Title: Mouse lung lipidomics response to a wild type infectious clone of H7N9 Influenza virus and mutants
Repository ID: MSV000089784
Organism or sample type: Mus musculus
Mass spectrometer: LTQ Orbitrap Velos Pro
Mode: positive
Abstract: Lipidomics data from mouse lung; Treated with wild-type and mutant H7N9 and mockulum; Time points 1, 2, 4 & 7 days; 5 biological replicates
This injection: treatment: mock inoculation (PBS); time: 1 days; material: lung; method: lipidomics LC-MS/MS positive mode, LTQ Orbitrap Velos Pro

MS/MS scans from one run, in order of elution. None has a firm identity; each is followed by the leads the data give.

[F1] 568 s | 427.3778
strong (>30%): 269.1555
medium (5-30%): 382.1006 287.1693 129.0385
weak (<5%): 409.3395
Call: Composition C26H51O4+; not identified further. A better scan would help confirm this. Much of the strong signal is not assigned to this ion.

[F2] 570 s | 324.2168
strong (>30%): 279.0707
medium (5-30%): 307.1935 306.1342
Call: Ion formula probably C18H30NO4+. A better scan would help confirm this. Much of the strong signal is not assigned to this ion.

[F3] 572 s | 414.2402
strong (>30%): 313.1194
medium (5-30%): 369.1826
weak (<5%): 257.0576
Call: Losses from the precursor: C2H7N to 369.1826. Formula candidates: C21H37NO5P+ (94% of fragment height).

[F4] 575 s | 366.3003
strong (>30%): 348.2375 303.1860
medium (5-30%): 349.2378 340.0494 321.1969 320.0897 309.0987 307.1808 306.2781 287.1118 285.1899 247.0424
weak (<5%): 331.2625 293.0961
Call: Ion formula probably C22H40NO3+. A better scan would help confirm this. Much of the strong signal is not assigned to this ion.

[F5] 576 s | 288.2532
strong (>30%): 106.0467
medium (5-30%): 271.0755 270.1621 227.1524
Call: Ion formula probably C16H34NO3+. A better scan would help confirm this. Much of the strong signal is not assigned to this ion.

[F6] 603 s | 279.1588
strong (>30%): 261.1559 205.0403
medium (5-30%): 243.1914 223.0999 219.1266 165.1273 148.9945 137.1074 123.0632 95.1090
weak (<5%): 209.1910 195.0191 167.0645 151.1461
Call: Composition C16H23O4+; not identified further. A better scan would help confirm this. Much of the strong signal is not assigned to this ion.

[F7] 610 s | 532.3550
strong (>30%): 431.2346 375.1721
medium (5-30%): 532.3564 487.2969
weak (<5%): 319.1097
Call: Losses from the precursor: C2H7N to 487.2969. Formula candidates: C31H51NO4P+ (100% of fragment height).

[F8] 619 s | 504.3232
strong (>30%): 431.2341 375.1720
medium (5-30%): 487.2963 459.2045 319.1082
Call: Ion formula probably C29H47NO4P+.
Peak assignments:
- 319.1082 C17H20O4P+ (loss of C12H27N)
- 375.1720 C21H28O4P+ (loss of C8H19N)
- 431.2341 C25H36O4P+ (loss of C4H11N)
- 487.2963 C29H44O4P+ (loss of NH3)
Structure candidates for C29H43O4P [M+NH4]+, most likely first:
- CC(C)(C)c1cc2c(c(C(C)(C)C)c1)OP(=O)(O)Oc1c(cc(C(C)(C)C)cc1C(C)(C)C)C2 0.46
- not listed 0.54

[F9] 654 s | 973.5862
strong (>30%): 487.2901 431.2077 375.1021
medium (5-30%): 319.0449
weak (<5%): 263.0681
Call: Ion formula probably C58H87O8P2+. Another ion of the same compound would help confirm this.
Peak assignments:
- 375.1021 C26H15O3+

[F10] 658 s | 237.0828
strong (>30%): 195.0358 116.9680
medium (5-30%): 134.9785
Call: Probably not a sample metabolite as such: calcium adduct ion, CaC8H21O3S+.

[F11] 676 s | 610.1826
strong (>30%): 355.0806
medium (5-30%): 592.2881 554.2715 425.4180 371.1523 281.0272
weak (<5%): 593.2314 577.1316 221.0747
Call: Reads as siloxane background ion. A better scan would help confirm this.

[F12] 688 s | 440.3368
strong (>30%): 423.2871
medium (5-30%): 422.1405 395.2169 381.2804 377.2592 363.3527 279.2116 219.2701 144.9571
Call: Ion formula probably C25H46NO5+. A better scan would help confirm this. Much of the strong signal is not assigned to this ion.

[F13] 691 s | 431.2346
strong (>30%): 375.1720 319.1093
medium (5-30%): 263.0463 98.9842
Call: Losses from the precursor: C4H8 to 375.1720. Formula candidates: C25H36O4P+ (81% of fragment height).

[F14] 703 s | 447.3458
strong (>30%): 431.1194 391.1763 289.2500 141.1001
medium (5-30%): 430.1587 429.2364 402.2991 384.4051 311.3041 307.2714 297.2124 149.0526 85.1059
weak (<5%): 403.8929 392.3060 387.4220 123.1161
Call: Ion formula probably C28H47O4+. Much of the strong signal is not assigned to this ion.

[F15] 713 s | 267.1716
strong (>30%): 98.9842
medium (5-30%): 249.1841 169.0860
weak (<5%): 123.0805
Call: Likely Tributyl phosphate, CCCCOP(=O)(OCCCC)OCCCC or a close isomer (C12H27O4P, [M+H]+). Likely class: Organic phosphoric acids and derivatives.
Peak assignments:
- 98.9842 H4O4P+ (loss of C12H24)
- 123.0805 C8H11O+ (loss of C4H17O3P)
Structure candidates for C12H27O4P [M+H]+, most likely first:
- Tributyl phosphate, CCCCOP(=O)(OCCCC)OCCCC 0.33
- not listed 0.67

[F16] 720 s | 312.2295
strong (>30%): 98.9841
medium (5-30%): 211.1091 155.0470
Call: Likely formula C14H31O4P ([M+NH4]+, ion C14H35NO4P+). Likely class: Organic phosphoric acids and derivatives.
Peak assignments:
- 98.9841 H4O4P+
- 155.0470 C4H12O4P+ (loss of C10H23N)
- 211.1091 C8H20O4P+ (loss of C6H15N)
Structure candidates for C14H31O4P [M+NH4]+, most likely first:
- dibutyl hexyl phosphate, CCCCCCOP(=O)(OCCCC)OCCCC 0.11
- butyl ethyl octyl phosphate, CCCCCCCCOP(=O)(OCC)OCCCC 0.04
- not listed 0.85
